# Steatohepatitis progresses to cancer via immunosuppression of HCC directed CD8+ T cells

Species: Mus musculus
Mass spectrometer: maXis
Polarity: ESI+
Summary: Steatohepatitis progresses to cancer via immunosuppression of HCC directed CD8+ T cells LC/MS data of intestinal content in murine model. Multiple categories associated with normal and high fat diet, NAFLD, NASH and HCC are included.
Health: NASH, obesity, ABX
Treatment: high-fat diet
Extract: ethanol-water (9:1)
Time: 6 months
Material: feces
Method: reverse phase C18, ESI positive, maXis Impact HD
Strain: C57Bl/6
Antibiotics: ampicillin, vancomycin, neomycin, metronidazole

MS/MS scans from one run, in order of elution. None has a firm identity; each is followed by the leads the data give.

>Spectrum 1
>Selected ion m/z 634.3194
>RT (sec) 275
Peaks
126.0249(0.059)
171.1148(0.074)
213.1585(0.057)
227.1815(0.202)
309.1218(0.056) [C16H18N2NaO3+]
377.2848(0.070) [C27H37O+]
379.2906(0.072)
395.3041(0.078) [C24H40N2NaO+]
424.1874(0.127)
491.2587(0.205) [C23H38N3NaO7+•]
492.2673(0.055) [C23H39N3NaO7+]
500.2129(0.079)
502.2913(0.274)
504.3147(0.119)
520.3094(0.208)
522.3222(0.104) [C31H41N5NaO+]
536.2345(0.207)
537.2476(0.081)
537.2657(0.070)
538.3332(0.118)
539.3298(0.054)
634.3227(1.000) [C32H45N5NaO7+ precursor]
Annotation: Best ion formula, uncertain: C32H45N5NaO7+. This ion alone may not settle the call. (p = 0.69)

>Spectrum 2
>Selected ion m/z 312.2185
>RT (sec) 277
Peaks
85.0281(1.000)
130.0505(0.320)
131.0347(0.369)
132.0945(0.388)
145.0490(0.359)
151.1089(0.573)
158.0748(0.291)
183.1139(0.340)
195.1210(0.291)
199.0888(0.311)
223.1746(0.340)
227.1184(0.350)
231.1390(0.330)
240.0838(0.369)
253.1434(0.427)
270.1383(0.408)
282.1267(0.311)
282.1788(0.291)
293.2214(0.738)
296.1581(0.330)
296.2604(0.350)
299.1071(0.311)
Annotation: Low-mass fragments fit 130.0505 C5H8NO3+, 85.0281 C4H5O2+. No formula scored well. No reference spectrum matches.

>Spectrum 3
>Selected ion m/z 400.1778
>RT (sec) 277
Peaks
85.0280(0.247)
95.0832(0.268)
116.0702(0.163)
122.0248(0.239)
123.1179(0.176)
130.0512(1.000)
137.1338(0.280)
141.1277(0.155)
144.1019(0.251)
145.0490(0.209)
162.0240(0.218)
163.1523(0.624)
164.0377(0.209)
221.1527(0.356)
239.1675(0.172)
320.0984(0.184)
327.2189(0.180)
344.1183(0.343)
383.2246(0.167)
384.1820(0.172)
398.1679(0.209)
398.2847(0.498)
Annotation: Low-mass fragments fit 144.1019 C7H14NO2+, 141.1277 C9H17O+, 116.0702 C5H10NO2+, 85.0280 C4H5O2+. No formula scored well. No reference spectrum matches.

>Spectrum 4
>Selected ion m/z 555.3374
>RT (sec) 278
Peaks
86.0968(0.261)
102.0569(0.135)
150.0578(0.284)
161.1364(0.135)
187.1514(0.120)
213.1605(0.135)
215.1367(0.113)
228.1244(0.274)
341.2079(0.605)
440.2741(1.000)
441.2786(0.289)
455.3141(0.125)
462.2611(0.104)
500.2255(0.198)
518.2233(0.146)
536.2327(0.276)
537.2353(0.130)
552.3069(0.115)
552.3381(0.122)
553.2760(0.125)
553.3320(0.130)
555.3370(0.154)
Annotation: The ion is C27H47N4O8+. A better scan would help confirm this.

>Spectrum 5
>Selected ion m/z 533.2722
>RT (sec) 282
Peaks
111.0774(0.012) [C5H12NaO+]
171.1152(0.012)
197.0819(0.013) [C10H13O4+]
197.1328(0.016) [C15H17+]
199.0207(0.019) [C6H8NaO6+]
299.2477(0.012)
357.2406(0.284) [C21H34NaO3+]
358.2450(0.068)
372.7460(0.013)
375.2601(0.013)
376.2639(0.013)
381.3155(0.025)
451.2516(0.025)
487.2930(0.015)
501.3258(0.012)
505.7580(0.013)
506.7582(0.012)
518.2974(0.013)
530.2638(0.033)
530.7598(0.023)
531.2906(0.019)
533.2712(1.000) [C27H42NaO9+ precursor]
Annotation: Ion C27H42NaO9+, likely [M+Na]+ of C27H42O9; structure open. (p = 0.72)

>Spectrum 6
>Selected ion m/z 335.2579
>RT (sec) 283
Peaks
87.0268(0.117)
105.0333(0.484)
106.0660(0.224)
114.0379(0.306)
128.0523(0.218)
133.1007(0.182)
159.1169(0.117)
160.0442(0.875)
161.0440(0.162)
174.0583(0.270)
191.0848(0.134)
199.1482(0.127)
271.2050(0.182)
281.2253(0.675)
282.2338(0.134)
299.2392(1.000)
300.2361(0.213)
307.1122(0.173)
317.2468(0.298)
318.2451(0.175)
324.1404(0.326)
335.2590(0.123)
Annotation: Ion C21H35O3+, likely [M+H]+ of C21H34O3; structure open. Some main peaks are unassigned, so the spectrum may be mixed.

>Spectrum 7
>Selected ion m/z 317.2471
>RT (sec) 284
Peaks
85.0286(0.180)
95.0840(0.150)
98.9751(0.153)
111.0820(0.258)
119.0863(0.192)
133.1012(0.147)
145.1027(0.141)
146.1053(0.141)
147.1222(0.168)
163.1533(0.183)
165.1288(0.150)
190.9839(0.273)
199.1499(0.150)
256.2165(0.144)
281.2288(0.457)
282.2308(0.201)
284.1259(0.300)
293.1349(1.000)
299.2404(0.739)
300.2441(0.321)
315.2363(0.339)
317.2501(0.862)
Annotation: Low-mass fragments fit 133.1012 C10H13+, 85.0286 C4H5O2+. No formula scored well. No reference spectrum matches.

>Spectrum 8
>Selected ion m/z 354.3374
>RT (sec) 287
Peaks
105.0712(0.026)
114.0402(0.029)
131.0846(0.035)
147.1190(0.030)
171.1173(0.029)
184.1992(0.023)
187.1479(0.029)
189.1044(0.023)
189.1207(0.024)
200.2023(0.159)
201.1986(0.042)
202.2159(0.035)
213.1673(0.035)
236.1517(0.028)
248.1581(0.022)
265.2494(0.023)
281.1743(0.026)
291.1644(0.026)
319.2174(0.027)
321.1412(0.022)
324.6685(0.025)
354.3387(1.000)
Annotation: Best ion formula, uncertain: C22H44NO2+. A better scan would help confirm this.

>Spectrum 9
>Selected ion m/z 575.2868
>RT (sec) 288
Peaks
116.0695(0.068)
119.0850(0.058) [C9H11+]
120.0792(0.129)
142.9367(0.034)
145.0983(0.043)
173.1363(0.054)
213.1234(1.000) [C10H17N2O3+]
214.1276(0.084)
216.1076(0.077)
217.1614(0.044)
235.1704(0.033)
274.1163(0.045)
291.1125(0.045) [C18H15N2O2+]
360.1946(0.177)
460.2305(0.069)
461.2244(0.035)
550.2155(0.054)
555.2617(0.044)
560.2982(0.034)
572.2737(0.041)
573.2719(0.092)
573.3249(0.107)
Annotation: Best ion formula, uncertain: C32H39N4O6+. (p = 0.60)

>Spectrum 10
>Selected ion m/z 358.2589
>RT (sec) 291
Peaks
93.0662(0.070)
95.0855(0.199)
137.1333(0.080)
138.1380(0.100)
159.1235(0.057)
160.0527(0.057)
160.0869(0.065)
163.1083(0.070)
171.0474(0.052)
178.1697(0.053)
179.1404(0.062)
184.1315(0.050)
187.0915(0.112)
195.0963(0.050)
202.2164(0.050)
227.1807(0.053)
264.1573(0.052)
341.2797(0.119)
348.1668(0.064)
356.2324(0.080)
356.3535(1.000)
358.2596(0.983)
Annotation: Low-mass fragments fit 160.0869 C9H10N3+, 159.1235 C6H15N4O+, 95.0855 C7H11+. No formula scored well. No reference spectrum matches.

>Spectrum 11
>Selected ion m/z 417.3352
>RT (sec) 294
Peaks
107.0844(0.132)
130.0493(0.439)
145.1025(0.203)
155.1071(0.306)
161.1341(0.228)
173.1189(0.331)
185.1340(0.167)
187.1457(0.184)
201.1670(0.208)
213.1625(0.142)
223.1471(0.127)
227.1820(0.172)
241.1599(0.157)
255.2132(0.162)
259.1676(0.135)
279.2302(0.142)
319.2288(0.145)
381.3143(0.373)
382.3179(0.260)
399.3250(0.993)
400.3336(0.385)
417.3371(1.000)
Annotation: Best ion formula, uncertain: C27H45O3+.

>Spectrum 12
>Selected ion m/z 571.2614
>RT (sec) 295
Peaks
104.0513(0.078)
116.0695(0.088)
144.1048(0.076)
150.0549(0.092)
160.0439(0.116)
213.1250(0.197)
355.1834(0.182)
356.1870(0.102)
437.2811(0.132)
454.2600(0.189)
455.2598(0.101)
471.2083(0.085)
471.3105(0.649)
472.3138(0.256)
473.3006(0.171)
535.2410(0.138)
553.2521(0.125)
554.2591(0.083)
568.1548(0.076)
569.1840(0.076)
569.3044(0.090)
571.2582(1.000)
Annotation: Losses from the precursor: H2O to 553.2521, 2 H2O to 535.2410. No formula scored well. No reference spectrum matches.

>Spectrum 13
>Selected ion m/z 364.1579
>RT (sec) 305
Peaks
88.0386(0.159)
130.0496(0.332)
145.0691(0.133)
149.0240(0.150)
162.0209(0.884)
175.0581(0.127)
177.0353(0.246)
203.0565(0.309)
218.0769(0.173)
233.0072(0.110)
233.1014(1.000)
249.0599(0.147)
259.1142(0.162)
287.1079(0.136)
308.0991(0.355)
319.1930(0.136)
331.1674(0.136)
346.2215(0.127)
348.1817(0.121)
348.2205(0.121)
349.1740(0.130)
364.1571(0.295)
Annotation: Low-mass fragments fit 130.0496 C5H8NO3+. No formula scored well. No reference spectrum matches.

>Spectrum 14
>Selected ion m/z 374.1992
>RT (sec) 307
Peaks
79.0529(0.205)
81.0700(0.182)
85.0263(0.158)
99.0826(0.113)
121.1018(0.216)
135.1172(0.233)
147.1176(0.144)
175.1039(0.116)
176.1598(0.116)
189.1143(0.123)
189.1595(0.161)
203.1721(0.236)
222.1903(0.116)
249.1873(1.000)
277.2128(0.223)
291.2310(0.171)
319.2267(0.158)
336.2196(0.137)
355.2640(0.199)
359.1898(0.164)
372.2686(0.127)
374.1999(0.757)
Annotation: Best ion formula, uncertain: C18H32NO5S+. A better scan would help confirm this.

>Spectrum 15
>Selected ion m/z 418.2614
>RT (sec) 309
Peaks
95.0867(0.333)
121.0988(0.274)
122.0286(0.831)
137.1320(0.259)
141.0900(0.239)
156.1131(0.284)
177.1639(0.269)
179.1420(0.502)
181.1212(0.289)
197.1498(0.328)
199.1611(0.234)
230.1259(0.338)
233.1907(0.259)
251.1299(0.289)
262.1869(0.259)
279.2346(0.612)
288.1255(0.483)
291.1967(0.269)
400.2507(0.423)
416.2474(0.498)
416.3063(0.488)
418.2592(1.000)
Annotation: Losses from the precursor: H2O to 400.2507. Low-mass fragments fit 156.1131 C7H14N3O+, 137.1320 C10H17+. No formula scored well. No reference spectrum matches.

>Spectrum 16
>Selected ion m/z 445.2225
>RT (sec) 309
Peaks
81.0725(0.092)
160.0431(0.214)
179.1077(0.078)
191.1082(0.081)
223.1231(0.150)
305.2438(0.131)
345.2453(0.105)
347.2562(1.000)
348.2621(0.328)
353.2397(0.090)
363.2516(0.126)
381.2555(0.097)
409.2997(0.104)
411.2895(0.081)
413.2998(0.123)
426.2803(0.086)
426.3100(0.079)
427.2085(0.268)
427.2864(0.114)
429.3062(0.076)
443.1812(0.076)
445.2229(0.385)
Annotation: Best ion formula, uncertain: C20H38NaO7S+.

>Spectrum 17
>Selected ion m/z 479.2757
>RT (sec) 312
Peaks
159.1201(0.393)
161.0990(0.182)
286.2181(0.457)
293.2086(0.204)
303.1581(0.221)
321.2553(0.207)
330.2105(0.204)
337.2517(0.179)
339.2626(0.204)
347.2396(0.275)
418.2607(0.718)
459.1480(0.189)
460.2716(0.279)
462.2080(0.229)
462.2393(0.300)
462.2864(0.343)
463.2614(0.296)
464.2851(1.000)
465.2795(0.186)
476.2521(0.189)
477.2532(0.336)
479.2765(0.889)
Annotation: Best ion formula, uncertain: C25H39N2O7+. A better scan would help confirm this.

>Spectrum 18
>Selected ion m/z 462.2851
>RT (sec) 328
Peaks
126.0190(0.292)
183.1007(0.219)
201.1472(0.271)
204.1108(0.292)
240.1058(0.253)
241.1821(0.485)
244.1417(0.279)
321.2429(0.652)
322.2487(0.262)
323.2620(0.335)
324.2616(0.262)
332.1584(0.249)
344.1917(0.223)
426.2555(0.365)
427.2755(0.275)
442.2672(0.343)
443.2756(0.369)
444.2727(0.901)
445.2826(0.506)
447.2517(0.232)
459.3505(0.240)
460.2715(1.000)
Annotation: Best ion formula, uncertain: C26H40NO6+.

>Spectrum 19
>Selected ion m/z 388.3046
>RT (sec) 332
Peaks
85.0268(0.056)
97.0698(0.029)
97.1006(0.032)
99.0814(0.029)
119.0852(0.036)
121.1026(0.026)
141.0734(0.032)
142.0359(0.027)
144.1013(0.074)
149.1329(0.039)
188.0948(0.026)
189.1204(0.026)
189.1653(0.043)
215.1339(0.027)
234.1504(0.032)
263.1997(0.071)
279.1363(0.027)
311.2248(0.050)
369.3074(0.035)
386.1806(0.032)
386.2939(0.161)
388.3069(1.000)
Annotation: Low-mass fragments fit 149.1329 C11H17+, 119.0852 C9H11+, 97.1006 C7H13+. No formula scored well. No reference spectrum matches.

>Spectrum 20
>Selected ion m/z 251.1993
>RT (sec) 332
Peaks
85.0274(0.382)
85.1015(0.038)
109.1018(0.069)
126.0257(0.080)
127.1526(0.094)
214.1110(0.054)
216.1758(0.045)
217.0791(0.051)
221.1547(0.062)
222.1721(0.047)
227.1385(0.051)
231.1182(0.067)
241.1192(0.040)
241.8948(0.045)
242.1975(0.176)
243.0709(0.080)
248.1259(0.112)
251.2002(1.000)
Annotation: Low-mass fragments fit 109.1018 C8H13+, 85.1015 C6H13+. No formula scored well. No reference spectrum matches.

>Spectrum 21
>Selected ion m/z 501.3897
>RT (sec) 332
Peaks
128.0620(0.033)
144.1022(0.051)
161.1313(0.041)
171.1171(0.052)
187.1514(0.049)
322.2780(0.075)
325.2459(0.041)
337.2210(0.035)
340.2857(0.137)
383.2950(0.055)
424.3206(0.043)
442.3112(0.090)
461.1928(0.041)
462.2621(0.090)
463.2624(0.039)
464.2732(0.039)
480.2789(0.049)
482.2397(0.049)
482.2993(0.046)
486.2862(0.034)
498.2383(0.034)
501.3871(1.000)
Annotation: Low-mass fragments fit 171.1171 C13H15+, 144.1022 C7H14NO2+. No formula scored well. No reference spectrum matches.

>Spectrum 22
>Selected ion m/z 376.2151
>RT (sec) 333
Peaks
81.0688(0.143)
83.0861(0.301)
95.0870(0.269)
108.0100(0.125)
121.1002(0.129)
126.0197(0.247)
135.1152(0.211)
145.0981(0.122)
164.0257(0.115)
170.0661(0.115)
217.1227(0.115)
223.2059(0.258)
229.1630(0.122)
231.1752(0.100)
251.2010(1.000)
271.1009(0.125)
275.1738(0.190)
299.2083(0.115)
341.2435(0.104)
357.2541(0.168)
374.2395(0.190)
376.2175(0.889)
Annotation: Best ion formula, uncertain: C18H34NO5S+.
